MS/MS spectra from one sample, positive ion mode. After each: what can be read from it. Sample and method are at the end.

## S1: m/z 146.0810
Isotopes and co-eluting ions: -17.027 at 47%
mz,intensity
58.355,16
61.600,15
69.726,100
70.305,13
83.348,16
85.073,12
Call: Composition C6H12NO3+; not identified further. This scan alone may not settle the call. Some main peaks are unassigned, so the spectrum may be mixed. tR 4.2 min. Energy setting: 30.

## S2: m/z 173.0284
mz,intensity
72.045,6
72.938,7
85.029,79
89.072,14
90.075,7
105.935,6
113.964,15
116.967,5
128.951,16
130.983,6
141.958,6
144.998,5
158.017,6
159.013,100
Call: Likely inorganic or metal-containing ion. This scan alone may not settle the call. tR 4.2 min. Energy setting: 30.

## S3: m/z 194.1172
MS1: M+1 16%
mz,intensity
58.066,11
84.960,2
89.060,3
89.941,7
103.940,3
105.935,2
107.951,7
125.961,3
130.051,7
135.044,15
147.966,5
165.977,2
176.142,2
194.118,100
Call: Ion formula probably C11H16NO2+. tR 4.2 min. Energy setting: 30.

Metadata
Organism or sample type: Homo sapiens
Mass spectrometer: Agilent 6545 QTOF
Preparation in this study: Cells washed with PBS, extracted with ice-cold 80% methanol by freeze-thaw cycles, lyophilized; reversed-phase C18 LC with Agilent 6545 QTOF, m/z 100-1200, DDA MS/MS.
Genotype: control (empty vector)
Material: breast cancer cells
Extract: 80% methanol
Strain: MDA-MB-231
This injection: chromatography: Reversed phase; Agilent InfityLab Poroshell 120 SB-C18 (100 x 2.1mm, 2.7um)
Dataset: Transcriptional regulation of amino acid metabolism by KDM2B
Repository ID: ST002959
